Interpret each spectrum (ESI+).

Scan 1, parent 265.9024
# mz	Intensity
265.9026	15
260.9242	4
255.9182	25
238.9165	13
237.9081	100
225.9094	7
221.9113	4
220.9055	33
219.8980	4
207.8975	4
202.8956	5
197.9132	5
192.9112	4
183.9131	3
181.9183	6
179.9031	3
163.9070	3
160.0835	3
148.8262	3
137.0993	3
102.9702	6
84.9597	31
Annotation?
Likely inorganic or metal-containing ion. Retention time: 14.1 min.

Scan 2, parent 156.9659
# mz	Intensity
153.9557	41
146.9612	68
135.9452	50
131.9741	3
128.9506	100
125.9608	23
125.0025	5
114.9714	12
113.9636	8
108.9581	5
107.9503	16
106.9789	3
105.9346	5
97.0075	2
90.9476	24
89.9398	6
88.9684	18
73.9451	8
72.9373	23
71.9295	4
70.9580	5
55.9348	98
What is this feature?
Likely inorganic or metal-containing ion. Retention time: 14.2 min.

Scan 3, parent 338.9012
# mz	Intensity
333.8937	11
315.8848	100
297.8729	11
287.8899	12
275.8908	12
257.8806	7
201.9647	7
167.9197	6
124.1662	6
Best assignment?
Likely inorganic or metal-containing ion. Retention time: 4.6 min.

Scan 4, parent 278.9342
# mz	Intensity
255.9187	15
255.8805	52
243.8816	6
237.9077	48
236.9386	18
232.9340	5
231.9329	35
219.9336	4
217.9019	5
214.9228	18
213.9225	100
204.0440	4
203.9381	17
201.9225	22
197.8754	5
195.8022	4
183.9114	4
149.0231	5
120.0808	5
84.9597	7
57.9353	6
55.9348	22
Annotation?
Likely inorganic or metal-containing ion. Retention time: 3.4 min.

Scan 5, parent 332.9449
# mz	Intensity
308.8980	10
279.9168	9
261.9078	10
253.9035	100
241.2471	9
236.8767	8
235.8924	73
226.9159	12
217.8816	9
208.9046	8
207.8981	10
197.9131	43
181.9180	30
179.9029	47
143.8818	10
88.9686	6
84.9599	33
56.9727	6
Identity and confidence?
Likely inorganic or metal-containing ion. Retention time: 0.4 min.

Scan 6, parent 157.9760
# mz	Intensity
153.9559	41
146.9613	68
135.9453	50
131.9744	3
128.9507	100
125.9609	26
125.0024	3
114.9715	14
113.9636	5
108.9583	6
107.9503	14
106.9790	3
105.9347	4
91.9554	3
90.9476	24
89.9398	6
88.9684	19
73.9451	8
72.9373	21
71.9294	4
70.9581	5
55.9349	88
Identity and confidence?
Likely inorganic or metal-containing ion. Retention time: 4.5 min.

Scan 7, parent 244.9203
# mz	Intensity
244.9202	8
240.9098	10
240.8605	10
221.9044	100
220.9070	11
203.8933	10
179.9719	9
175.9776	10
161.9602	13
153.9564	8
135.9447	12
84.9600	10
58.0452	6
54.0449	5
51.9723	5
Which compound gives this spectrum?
Likely inorganic or metal-containing ion. Retention time: 0.5 min.

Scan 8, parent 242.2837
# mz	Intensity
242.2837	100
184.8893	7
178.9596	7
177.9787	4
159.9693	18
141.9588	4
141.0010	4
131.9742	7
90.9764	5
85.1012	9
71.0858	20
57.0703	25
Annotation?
Composition C16H36N+; not identified further. This scan alone may not settle the call. Retention time: 9.2 min.

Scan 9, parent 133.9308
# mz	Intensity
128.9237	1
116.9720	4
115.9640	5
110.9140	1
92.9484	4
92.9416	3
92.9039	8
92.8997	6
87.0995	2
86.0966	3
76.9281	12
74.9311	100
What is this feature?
Likely inorganic or metal-containing ion. Retention time: 0.5 min.

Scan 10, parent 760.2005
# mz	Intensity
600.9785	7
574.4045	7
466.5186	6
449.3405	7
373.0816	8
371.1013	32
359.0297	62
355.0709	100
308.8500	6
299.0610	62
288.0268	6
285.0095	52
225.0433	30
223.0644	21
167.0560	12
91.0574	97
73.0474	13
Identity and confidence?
Likely siloxane background ion. Retention time: 11.4 min.

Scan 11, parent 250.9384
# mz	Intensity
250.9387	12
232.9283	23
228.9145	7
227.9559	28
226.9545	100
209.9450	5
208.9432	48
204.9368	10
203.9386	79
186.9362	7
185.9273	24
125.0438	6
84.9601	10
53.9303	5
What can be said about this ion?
Likely inorganic or metal-containing ion. Retention time: 1.3 min.

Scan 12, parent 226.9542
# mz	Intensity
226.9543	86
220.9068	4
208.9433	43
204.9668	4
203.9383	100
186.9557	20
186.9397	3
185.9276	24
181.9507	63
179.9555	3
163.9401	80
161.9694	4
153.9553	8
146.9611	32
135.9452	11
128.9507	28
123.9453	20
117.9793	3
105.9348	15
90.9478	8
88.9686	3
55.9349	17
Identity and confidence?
Likely inorganic or metal-containing ion. Retention time: 14.5 min.

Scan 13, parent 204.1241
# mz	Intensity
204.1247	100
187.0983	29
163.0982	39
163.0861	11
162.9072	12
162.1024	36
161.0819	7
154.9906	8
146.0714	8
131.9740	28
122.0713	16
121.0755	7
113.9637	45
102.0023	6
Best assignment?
Composition C10H14N5+; not identified further. Retention time: 10.3 min.
Annotated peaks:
  121.0755 C7H9N2+ loss of C3H5N3
  122.0713 C6H8N3+ loss of C4H6N2
  146.0714 C8H8N3+ loss of C2H6N2
  161.0819 C8H9N4+ loss of C2H5N
  162.1024 C9H12N3+ loss of CH2N2
  163.0861 C7H9N5+•
  163.0982 C8H11N4+ loss of C2H3N
  187.0983 C10H11N4+ loss of NH3
  204.1247 C10H14N5+ (precursor)

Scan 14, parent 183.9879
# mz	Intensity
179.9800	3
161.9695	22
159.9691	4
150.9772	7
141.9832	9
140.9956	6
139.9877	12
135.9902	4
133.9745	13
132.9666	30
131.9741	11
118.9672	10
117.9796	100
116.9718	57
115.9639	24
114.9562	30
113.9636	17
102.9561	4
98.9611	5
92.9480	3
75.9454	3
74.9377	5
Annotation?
Likely inorganic or metal-containing ion. Retention time: 10.2 min.

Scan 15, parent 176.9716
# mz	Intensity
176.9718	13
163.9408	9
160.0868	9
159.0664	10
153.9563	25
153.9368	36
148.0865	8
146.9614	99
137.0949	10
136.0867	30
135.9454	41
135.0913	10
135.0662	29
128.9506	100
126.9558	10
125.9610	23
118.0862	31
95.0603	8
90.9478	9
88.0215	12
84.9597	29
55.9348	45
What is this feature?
Likely inorganic or metal-containing ion. Retention time: 8.6 min.

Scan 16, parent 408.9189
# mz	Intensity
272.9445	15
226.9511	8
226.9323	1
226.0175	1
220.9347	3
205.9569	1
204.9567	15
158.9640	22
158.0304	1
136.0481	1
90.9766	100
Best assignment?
Likely inorganic or metal-containing ion. Retention time: 0.3 min.

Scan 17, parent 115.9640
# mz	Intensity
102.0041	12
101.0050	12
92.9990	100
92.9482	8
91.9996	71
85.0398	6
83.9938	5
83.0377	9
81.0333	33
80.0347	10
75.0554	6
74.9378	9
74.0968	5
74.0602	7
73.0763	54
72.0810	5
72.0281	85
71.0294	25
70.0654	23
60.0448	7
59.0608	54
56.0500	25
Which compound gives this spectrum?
Unknown. Retention time: 12.8 min.

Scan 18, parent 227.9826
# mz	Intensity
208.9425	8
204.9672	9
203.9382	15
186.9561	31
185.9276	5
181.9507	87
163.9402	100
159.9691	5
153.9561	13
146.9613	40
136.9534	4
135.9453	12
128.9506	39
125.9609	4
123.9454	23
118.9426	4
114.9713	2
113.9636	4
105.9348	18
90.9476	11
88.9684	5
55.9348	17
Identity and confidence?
Likely inorganic or metal-containing ion. Retention time: 14.0 min.

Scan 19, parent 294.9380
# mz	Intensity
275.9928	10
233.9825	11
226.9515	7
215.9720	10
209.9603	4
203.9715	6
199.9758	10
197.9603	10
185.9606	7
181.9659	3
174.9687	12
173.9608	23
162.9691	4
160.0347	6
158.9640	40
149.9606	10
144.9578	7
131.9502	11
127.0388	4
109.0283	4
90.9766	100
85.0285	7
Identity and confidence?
Likely inorganic or metal-containing ion. Retention time: 0.3 min.

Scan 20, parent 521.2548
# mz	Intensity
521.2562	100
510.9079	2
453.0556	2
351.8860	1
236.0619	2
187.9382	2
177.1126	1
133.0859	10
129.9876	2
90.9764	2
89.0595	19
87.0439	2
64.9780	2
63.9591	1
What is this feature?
Tentative formulas, best first: C26H42NaO7S+, score 0.14. Retention time: 12.8 min.

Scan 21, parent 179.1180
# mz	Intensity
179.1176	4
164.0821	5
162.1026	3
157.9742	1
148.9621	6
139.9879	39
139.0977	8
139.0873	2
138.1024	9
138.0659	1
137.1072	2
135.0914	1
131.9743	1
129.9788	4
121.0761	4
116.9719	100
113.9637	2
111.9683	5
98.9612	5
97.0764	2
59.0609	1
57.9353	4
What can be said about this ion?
Unknown. Retention time: 10.6 min.

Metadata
Source: Homo sapiens
Acquired on: Q Exactive
Study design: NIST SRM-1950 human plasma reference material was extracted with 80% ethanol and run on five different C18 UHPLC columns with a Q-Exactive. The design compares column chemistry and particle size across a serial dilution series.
Method: Luna 1.6 um C18 PS
Material: serum (NIST SRM 1950)
Extract: 80% ethanol
Dose: dilution factor 125
Title: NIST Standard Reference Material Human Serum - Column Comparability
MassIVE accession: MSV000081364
